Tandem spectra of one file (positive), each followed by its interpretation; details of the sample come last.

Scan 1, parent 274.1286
ms2 = [(55.0548, 165, "C4H7+"), (70.0655, 186, "C4H8N+"), (72.0811, 526, "C4H10N+"), (74.0967, 112, "C4H12N+"), (84.0809, 167, "C5H10N+"), (86.0965, 354, "C5H12N+"), (101.0599, 343, "C5H9O2+"), (115.0868, 289), (116.0708, 138, "C5H10NO2+"), (118.0864, 195, "C5H12NO2+"), (129.1025, 541), (132.1022, 116, "C6H14NO2+"), (133.1015, 143, "C10H13+"), (143.0818, 124), (156.1020, 137, "C8H14NO2+"), (157.0973, 108), (193.1232, 140), (196.0974, 259, "C10H14NO3+ (loss of C2H6O3)"), (214.1074, 110, "C10H16NO4+ (loss of C2H4O2)"), (238.1075, 163, "C12H16NO4+ (loss of 2 H2O)"), (256.1180, 465, "C12H18NO5+ (loss of H2O)"), (274.1288, 999, "C12H20NO6+ (precursor)")]
Which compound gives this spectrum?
Best ion formula, uncertain: C12H20NO6+. Retention 65 s.

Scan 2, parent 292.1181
ms2 = [(70.0655, 204, "C4H8N+"), (83.0606, 100), (84.0810, 79, "C5H10N+"), (86.0965, 117, "C5H12N+"), (87.0442, 346, "C4H7O2+"), (120.0810, 246, "C8H10N+"), (130.0866, 87, "C6H12NO2+"), (155.1183, 105), (160.0758, 90, "C10H10NO+"), (166.0867, 123, "C9H12NO2+"), (172.0759, 142, "C11H10NO+"), (188.0711, 573, "C11H10NO2+"), (189.0743, 68), (200.0713, 245, "C12H10NO2+ (loss of C3H8O3)"), (206.0818, 229, "C11H12NO3+ (loss of C4H6O2)"), (218.0815, 165, "C12H12NO3+ (loss of C3H6O2)"), (231.1130, 69), (250.8806, 173), (268.8912, 286), (276.1336, 140), (277.1187, 79), (292.1181, 999, "C15H18NO5+ (precursor)")]
Annotation?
Best ion formula, uncertain: C15H18NO5+. The call may need more than this one scan. Retention 57 s.

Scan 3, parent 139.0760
ms2 = [(67.0546, 172, "C5H7+ (loss of C3H4O2)"), (70.9421, 293), (71.0494, 170, "C4H7O+ (loss of C4H4O)"), (79.0544, 156, "C6H7+ (loss of C2H4O2)"), (81.0700, 171, "C6H9+ (loss of C2H2O2)"), (83.0493, 146, "C5H7O+ (loss of C3H4O)"), (88.9525, 169), (93.0699, 473, "C7H9+ (loss of CH2O2)"), (95.0492, 361, "C6H7O+ (loss of C2H4O)"), (95.0856, 300, "C7H11+ (loss of CO2)"), (97.0286, 170, "C5H5O2+ (loss of C3H6)"), (97.0649, 855, "C6H9O+ (loss of C2H2O)"), (98.9843, 208), (111.0807, 202, "C7H11O+ (loss of CO)"), (111.9685, 999), (113.9639, 444), (116.9664, 379), (116.9721, 207), (122.0603, 167), (123.0443, 169, "C7H7O2+ (loss of CH4)"), (129.9792, 156), (139.0758, 296, "C8H11O2+ (precursor)")]
What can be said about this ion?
Best ion formula, uncertain: C8H11O2+. This scan alone may not settle the call. Retention 58 s.

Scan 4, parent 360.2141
ms2 = [(69.0702, 24), (70.0654, 26), (72.0811, 33), (74.0604, 36), (84.0809, 22), (86.0965, 999, "C5H12N+"), (87.0998, 56), (116.0706, 31), (132.1023, 37), (140.0472, 21), (155.0704, 21), (199.1810, 434, "C11H23N2O+"), (200.1286, 55, "C10H18NO3+"), (200.1849, 38), (203.1033, 27), (227.1754, 105, "C12H23N2O2+"), (247.1288, 41, "C10H19N2O5+"), (307.1658, 23), (325.1763, 21)]
What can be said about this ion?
[M+H]+ of C16H29N3O6; a weak lead is Leu-Asp-Ile, CCC(C)C(NC(=O)C(CC(=O)O)NC(=O)C(N)CC(C)C)C(=O)O or something close to it. Retention 65 s.

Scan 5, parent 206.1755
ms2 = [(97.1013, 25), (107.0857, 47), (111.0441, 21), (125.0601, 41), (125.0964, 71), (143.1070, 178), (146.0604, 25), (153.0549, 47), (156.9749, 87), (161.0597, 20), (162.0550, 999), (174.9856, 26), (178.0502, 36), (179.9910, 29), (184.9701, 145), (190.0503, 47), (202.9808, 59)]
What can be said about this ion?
Ion C10H24NO3+, likely [M+NH4]+ of C10H20O3; structure open. Much of the strong signal is not assigned to this ion. Retention 56 s.

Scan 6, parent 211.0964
ms2 = [(86.0966, 80), (87.0441, 92, "C4H7O2+"), (89.0598, 81, "C4H9O2+"), (95.0492, 100, "C6H7O+"), (99.0441, 96, "C5H7O2+"), (105.0337, 559, "C7H5O+"), (109.0650, 90, "C7H9O+"), (111.0918, 88), (125.0601, 110, "C7H9O2+ (loss of C4H6O2)"), (137.0602, 118, "C8H9O2+ (loss of C3H6O2)"), (149.0599, 999, "C9H9O2+ (loss of C2H6O2)"), (150.0633, 120), (166.0865, 98), (167.0705, 138, "C9H11O3+ (loss of C2H4O)"), (169.0611, 112), (170.9143, 159), (187.9169, 84), (188.9252, 139), (193.9306, 576), (194.0456, 102), (197.0563, 314), (211.0953, 139, "C11H15O4+ (precursor)")]
What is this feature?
Ion C11H15O4+, likely [M+H]+ of C11H14O4; structure open. Retention 71 s.
Possible structures for C11H14O4 [M+H]+ (probability): 2-(2-Hydroxyethoxy)ethyl benzoate, O=C(OCCOCCO)c1ccccc1 0.31 | something else 0.69

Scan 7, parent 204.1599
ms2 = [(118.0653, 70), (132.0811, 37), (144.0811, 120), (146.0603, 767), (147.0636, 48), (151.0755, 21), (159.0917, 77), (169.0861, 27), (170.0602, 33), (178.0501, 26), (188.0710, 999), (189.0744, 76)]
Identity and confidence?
No annotation. Retention 69 s.

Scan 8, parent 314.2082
ms2 = [(55.0547, 31), (70.0655, 198, "C4H8N+"), (72.0811, 593, "C4H10N+"), (73.0844, 25), (84.0809, 51, "C5H10N+"), (86.0966, 57, "C5H12N+"), (101.0599, 27), (105.0337, 25), (116.0709, 999, "C5H10NO2+"), (117.0741, 65), (136.0762, 56, "C8H10NO+"), (149.0600, 172, "C9H9O2+"), (171.1494, 456, "C9H19N2O+"), (172.1528, 30), (173.1290, 54, "C8H17N2O2+"), (183.0518, 357), (199.1448, 200, "C10H19N2O2+"), (200.1483, 24), (201.1240, 27), (215.1392, 21), (251.1754, 22)]
What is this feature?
[M+H]+ of C15H27N3O4; a weak lead is Val-Val-Pro, CC(C)C(N)C(=O)NC(C(=O)N1CCCC1C(=O)O)C(C)C or something close to it. Class: Carboxylic acids and derivatives. Retention 60 s.
Possible structures for C15H27N3O4 [M+H]+ (probability): Val-Val-Pro, CC(C)C(N)C(=O)NC(C(=O)N1CCCC1C(=O)O)C(C)C 0.59 | something else 0.41

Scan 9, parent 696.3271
ms2 = [(59.0497, 65, "C3H7O+"), (81.0337, 41, "C5H5O+"), (85.0285, 409, "C4H5O2+"), (87.0443, 49, "C4H7O2+"), (97.0285, 579, "C5H5O2+"), (99.0442, 66, "C5H7O2+"), (101.0598, 76, "C5H9O2+"), (103.0390, 38), (109.0286, 61, "C6H5O2+"), (111.0442, 123, "C6H7O2+"), (113.0598, 359, "C6H9O2+"), (117.0548, 46, "C5H9O3+"), (127.0392, 99, "C6H7O3+"), (127.0757, 38), (129.0549, 41, "C6H9O3+"), (139.0757, 35), (143.0706, 999, "C7H11O3+"), (144.0739, 81), (145.0498, 34), (155.0706, 78, "C8H11O3+"), (185.0814, 357, "C9H13O4+"), (203.0919, 294, "C9H15O5+")]
Identity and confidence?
Ion C27H54NO19+, likely [M+NH4]+ of C27H50O19; structure open. Retention 56 s.

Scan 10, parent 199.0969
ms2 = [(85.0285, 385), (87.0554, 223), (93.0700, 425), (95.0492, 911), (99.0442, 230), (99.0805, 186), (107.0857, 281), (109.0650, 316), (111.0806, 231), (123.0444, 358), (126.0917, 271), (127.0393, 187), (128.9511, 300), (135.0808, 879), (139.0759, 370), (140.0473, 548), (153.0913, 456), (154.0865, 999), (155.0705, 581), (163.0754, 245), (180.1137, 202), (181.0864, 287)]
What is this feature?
Neutral losses: H2O to 181.0864, CH2O2 to 153.0913, C2H4O2 to 139.0759, CH2O2 + H2O to 135.0808. Small ions: 155.0705 C8H11O3+, 154.0865 C8H12NO2+, 153.0913 C9H13O2+, 139.0759 C8H11O2+, 135.0808 C9H11O+, 127.0393 C6H7O3+, 126.0917 C7H12NO+, 123.0444 C7H7O2+, 111.0806 C7H11O+, 109.0650 C7H9O+, 107.0857 C8H11+, 99.0805 C6H11O+, 99.0442 C5H7O2+, 95.0492 C6H7O+, 93.0700 C7H9+, 85.0285 C4H5O2+. Retention 64 s.

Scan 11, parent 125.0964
ms2 = [(55.0184, 120, "C3H3O+ (loss of C5H10)"), (55.0547, 512, "C4H7+ (loss of C4H6O)"), (56.9653, 58), (69.0338, 305, "C4H5O+ (loss of C4H8)"), (69.0702, 95, "C5H9+ (loss of C3H4O)"), (79.0544, 251, "C6H7+ (loss of C2H6O)"), (80.0496, 72), (81.0336, 84, "C5H5O+ (loss of C3H8)"), (81.0700, 244, "C6H9+ (loss of C2H4O)"), (83.0493, 556, "C5H7O+ (loss of C3H6)"), (83.0857, 148, "C6H11+ (loss of C2H2O)"), (84.9598, 999), (91.0542, 96, "C7H7+ (loss of CH6O)"), (97.0649, 178, "C6H9O+ (loss of C2H4)"), (102.9704, 127), (105.0700, 100), (107.0856, 927, "C8H11+ (loss of H2O)"), (108.0445, 307), (108.0890, 90), (109.0286, 71), (109.0650, 85, "C7H9O+ (loss of CH4)"), (125.0964, 680, "C8H13O+ (precursor)")]
Which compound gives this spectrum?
Ion C8H13O+, likely [M+H]+ of C8H12O; structure open. Retention 63 s.
Possible structures for C8H12O [M+H]+ (probability): 3,5-Dimethyl-2-cyclohexen-1-one, CC1=CC(=O)CC(C)C1 0.04 | 3,4-dimethylcyclohex-2-en-1-one, CC1=CC(=O)CCC1C 0.04 | 2,5-dimethylcyclohex-2-en-1-one, CC1=CCC(C)CC1=O 0.04 | something else 0.88

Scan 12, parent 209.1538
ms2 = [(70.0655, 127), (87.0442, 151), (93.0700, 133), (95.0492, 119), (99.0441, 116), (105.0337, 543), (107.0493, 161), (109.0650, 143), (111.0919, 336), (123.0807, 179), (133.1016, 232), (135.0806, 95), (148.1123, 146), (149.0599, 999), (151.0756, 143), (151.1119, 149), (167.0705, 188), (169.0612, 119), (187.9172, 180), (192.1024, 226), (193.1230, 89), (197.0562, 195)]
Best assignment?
Small ions: 151.1119 C10H15O+, 151.0756 C9H11O2+, 148.1123 C10H14N+, 135.0806 C9H11O+, 133.1016 C10H13+, 123.0807 C8H11O+, 109.0650 C7H9O+, 107.0493 C7H7O+, 99.0441 C5H7O2+, 95.0492 C6H7O+, 93.0700 C7H9+, 87.0442 C4H7O2+. Retention 67 s.

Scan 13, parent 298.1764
ms2 = [(70.0655, 210, "C4H8N+"), (84.0809, 142, "C5H10N+"), (86.0965, 356, "C5H12N+"), (87.0442, 363, "C4H7O2+"), (89.0598, 248), (116.0709, 577, "C5H10NO2+"), (153.1024, 199, "C8H13N2O+"), (168.1134, 999, "C8H14N3O+"), (178.0868, 278, "C10H12NO2+"), (187.1084, 160, "C8H15N2O3+"), (194.0818, 435, "C10H12NO3+"), (214.1190, 735, "C9H16N3O3+ (loss of C5H8O)"), (221.0924, 326, "C11H13N2O3+ (loss of C3H11NO)"), (222.0764, 817), (234.1127, 221, "C13H16NO3+ (loss of CH8N2O)"), (236.0918, 210), (239.1029, 267, "C11H15N2O4+ (loss of C3H9N)"), (246.0761, 308), (252.1709, 222, "C13H22N3O2+ (loss of CH2O2)"), (264.0868, 599), (280.1178, 188), (298.1768, 949, "C14H24N3O4+ (precursor)")]
Which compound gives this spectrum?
Best ion formula, uncertain: C14H24N3O4+. Retention 56 s.

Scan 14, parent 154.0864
ms2 = [(67.0546, 281, "C5H7+ (loss of C3H5NO2)"), (72.9374, 445), (79.0545, 188, "C6H7+ (loss of C2H5NO2)"), (81.0700, 296, "C6H9+ (loss of C2H3NO2)"), (87.0442, 235, "C4H7O2+ (loss of C4H5N)"), (93.0699, 293, "C7H9+ (loss of CH3NO2)"), (94.0652, 568, "C6H8N+ (loss of C2H4O2)"), (95.0492, 490, "C6H7O+ (loss of C2H5NO)"), (95.0856, 342, "C7H11+ (loss of CHNO2)"), (97.0285, 182, "C5H5O2+ (loss of C3H7N)"), (97.0649, 494, "C6H9O+ (loss of C2H3NO)"), (99.0441, 288, "C5H7O2+ (loss of C3H5N)"), (109.0650, 417, "C7H9O+ (loss of CH3NO)"), (109.1013, 218), (111.0806, 160, "C7H11O+ (loss of HNCO)"), (112.0759, 929, "C6H10NO+ (loss of C2H2O)"), (113.0599, 180, "C6H9O2+ (loss of C2H3N)"), (113.9639, 999), (131.9746, 205), (136.0761, 139, "C8H10NO+ (loss of H2O)"), (137.0601, 231, "C8H9O2+ (loss of NH3)"), (154.0864, 420, "C8H12NO2+ (precursor)")]
What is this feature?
The ion is C8H12NO2+. Retention 65 s.

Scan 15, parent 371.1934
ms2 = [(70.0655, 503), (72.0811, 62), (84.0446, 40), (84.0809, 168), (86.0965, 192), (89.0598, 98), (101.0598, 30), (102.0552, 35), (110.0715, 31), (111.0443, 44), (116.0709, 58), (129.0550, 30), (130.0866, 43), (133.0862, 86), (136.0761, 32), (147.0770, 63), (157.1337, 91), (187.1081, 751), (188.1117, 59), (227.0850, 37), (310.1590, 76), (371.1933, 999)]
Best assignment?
Tentative formulas, best first: C16H27N4O6+ (score 0.65, explains 88%). If right, neutral C16H26N4O6, [M+H]+. Under C16H27N4O6+: fragments: 187.1081 C8H15N2O3+, 157.1337 C8H17N2O+, 147.0770 C5H11N2O3+, 136.0761 C8H10NO+, 133.0862 C6H13O3+, 130.0866 C6H12NO2+, 129.0550 C6H9O3+, 116.0709 C5H10NO2+, 111.0443 C6H7O2+, 110.0715 C5H8N3+, 102.0552 C4H8NO2+, 101.0598 C5H9O2+, 89.0598 C4H9O2+, 86.0965 C5H12N+, 84.0809 C5H10N+, 84.0446 C4H6NO+, 72.0811 C4H10N+, 70.0655 C4H8N+. Retention 63 s.

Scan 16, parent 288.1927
ms2 = [(72.0811, 653, "C4H10N+"), (84.0809, 83, "C5H10N+"), (86.0965, 126, "C5H12N+"), (101.0599, 133, "C5H9O2+"), (105.0700, 165, "C8H9+"), (110.0714, 103, "C5H8N3+"), (118.0865, 74, "C5H12NO2+"), (123.0444, 66, "C7H7O2+"), (127.0392, 54, "C6H7O3+"), (130.0866, 55, "C6H12NO2+"), (131.0818, 75, "C5H11N2O2+"), (143.1182, 999, "C7H15N2O+"), (159.0766, 78, "C6H11N2O3+"), (165.0549, 120), (171.1130, 346, "C8H15N2O2+"), (178.0978, 193), (183.0658, 52), (196.1086, 573), (197.1119, 75), (225.0759, 69), (253.0710, 94), (271.0814, 158)]
What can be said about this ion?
[M+H]+ of C13H25N3O4; a weak lead is Ala-Val-Val, CC(N)C(=O)NC(C(=O)NC(C(=O)O)C(C)C)C(C)C or something close to it. Retention 59 s.
Possible structures for C13H25N3O4 [M+H]+ (probability): Ala-Val-Val, CC(N)C(=O)NC(C(=O)NC(C(=O)O)C(C)C)C(C)C 0.55 | something else 0.45

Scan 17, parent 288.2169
ms2 = [(55.0548, 65, "C4H7+"), (70.0654, 87, "C4H8N+"), (72.0811, 999, "C4H10N+"), (73.0844, 52), (74.0603, 68, "C3H8NO+"), (84.0809, 88, "C5H10N+"), (86.0965, 132, "C5H12N+"), (105.0700, 97, "C8H9+"), (118.0865, 141, "C5H12NO2+"), (129.1027, 52), (132.1023, 54, "C6H14NO2+"), (143.1182, 709), (144.1216, 64), (147.1172, 61, "C11H15+"), (158.0813, 77, "C7H12NO3+"), (171.1129, 335), (172.1160, 61), (189.1241, 186), (196.1086, 62), (198.1133, 60), (264.8732, 50), (272.1859, 58, "C14H26NO4+ (loss of CH4)")]
Identity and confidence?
Best ion formula, uncertain: C15H30NO4+. Retention 69 s.

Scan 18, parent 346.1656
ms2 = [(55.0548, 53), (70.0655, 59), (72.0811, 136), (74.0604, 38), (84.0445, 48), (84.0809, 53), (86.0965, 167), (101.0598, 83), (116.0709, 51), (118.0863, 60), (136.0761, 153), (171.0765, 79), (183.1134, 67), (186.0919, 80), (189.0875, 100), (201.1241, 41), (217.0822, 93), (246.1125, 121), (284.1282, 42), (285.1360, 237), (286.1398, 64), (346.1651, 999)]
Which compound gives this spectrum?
Tentative formulas, best first: C19H24NO5+ (score 0.27, explains 72%). Small ions: 171.0765 C7H11N2O3+, 136.0761 C8H10NO+, 118.0863 C5H12NO2+, 116.0709 C5H10NO2+, 101.0598 C5H9O2+, 86.0965 C5H12N+, 84.0809 C5H10N+, 84.0445 C4H6NO+, 74.0604 C3H8NO+, 72.0811 C4H10N+, 70.0655 C4H8N+, 55.0548 C4H7+. Commonly read as 136.0761 (tyrosine immonium), 86.0965 (leucine or isoleucine immonium), 84.0809 (lysine or pipecolate immonium), though other structures fit. Retention 63 s.

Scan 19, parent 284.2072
ms2 = [(55.0548, 92, "C4H7+"), (59.0496, 112, "C3H7O+"), (69.0703, 63, "C5H9+"), (70.0654, 175), (81.0701, 54, "C6H9+"), (83.0605, 227), (84.0810, 70), (86.0965, 79), (87.0442, 61, "C4H7O2+"), (89.0598, 726, "C4H9O2+"), (101.0599, 121, "C5H9O2+"), (116.0708, 318), (133.0863, 534, "C6H13O3+"), (134.0899, 55), (143.1185, 79), (177.1127, 61), (183.1132, 222), (184.1165, 85), (188.0709, 90), (239.1490, 999, "C10H23O6+ (loss of C2H7N)"), (240.1521, 125), (266.1869, 80)]
What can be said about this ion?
The ion is C12H30NO6+. Class: Organooxygen compounds. This scan alone may not settle the call. Retention 57 s.

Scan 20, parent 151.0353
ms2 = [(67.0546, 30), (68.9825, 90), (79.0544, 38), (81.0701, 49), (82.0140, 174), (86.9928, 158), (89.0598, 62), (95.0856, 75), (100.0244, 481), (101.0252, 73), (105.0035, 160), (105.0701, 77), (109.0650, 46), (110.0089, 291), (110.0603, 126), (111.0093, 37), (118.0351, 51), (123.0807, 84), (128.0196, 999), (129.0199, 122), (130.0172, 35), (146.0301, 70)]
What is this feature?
Likely magnesium adduct ion: MgC5H7N2O2+. Retention 61 s.

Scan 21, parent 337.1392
ms2 = [(70.0655, 124, "C4H8N+"), (72.0811, 493, "C4H10N+"), (116.0707, 221, "C5H10NO2+"), (120.0810, 495, "C8H10N+"), (127.0505, 209, "C5H7N2O2+"), (129.1025, 999, "C6H13N2O+"), (130.0654, 119, "C9H8N+"), (132.0811, 127, "C9H10N+"), (136.0761, 321, "C8H10NO+"), (144.0811, 112, "C10H10N+"), (146.0604, 265, "C9H8NO+"), (156.0808, 156, "C11H10N+"), (157.0971, 152, "C7H13N2O2+"), (165.0550, 248, "C9H9O3+"), (166.0864, 365, "C9H12NO2+"), (182.0816, 337, "C9H12NO3+"), (188.0710, 410, "C11H10NO2+"), (221.1284, 247, "C12H17N2O2+"), (229.0973, 428, "C13H13N2O2+"), (302.1026, 177, "C16H16NO5+ (loss of H2O + NH3)"), (319.1285, 117, "C16H19N2O5+ (loss of H2O)"), (337.1393, 107, "C16H21N2O6+ (precursor)")]
What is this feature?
Ion C16H21N2O6+, likely [M+H]+ of C16H20N2O6; structure open. This scan alone may not settle the call. Retention 70 s.

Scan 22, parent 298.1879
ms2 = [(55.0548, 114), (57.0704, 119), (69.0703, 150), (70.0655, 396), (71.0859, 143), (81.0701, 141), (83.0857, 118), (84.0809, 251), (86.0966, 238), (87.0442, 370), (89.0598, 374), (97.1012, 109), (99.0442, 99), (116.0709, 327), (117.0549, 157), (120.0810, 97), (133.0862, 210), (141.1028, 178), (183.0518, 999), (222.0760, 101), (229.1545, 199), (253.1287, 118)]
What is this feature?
Small ions: 141.1028 C7H13N2O+, 133.0862 C6H13O3+, 120.0810 C8H10N+, 97.1012 C7H13+, 89.0598 C4H9O2+, 87.0442 C4H7O2+, 86.0966 C5H12N+, 84.0809 C5H10N+, 83.0857 C6H11+, 81.0701 C6H9+, 71.0859 C5H11+, 70.0655 C4H8N+, 69.0703 C5H9+, 57.0704 C4H9+, 55.0548 C4H7+. Commonly read as 133.0862 (polyethylene glycol unit), 89.0598 (polyethylene glycol unit), 86.0966 (leucine or isoleucine immonium), though other structures fit. Retention 67 s.

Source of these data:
Organism or sample type: Homo sapiens
Instrument: Q Exactive
Study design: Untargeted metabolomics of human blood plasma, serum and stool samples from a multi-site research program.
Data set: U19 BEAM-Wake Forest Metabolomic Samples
Keywords: Serum, Plasma, Fecal
